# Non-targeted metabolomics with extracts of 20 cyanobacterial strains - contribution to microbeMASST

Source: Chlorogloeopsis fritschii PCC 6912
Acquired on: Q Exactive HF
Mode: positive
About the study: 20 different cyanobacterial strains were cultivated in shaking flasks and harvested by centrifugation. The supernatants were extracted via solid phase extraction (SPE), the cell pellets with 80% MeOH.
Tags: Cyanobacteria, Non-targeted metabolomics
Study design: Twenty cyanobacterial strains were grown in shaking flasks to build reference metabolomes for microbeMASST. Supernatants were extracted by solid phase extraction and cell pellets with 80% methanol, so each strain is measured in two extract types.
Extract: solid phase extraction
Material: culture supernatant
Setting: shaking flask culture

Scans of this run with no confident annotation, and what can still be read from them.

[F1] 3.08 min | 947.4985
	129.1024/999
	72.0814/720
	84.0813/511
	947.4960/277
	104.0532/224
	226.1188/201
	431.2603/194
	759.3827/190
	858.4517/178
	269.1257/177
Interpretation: Small ions: 129.1024 C6H13N2O+, 84.0813 C5H10N+, 72.0814 C4H10N+.

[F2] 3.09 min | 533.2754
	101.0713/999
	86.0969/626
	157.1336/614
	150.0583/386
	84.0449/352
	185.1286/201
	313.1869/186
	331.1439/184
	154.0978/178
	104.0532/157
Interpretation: Small ions: 157.1336 C8H17N2O+, 101.0713 C4H9N2O+, 86.0969 C5H12N+.

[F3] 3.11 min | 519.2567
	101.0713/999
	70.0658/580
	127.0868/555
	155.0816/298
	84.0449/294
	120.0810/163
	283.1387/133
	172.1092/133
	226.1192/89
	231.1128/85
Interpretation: Small ions: 127.0868 C6H11N2O+, 101.0713 C4H9N2O+, 70.0658 C4H8N+.
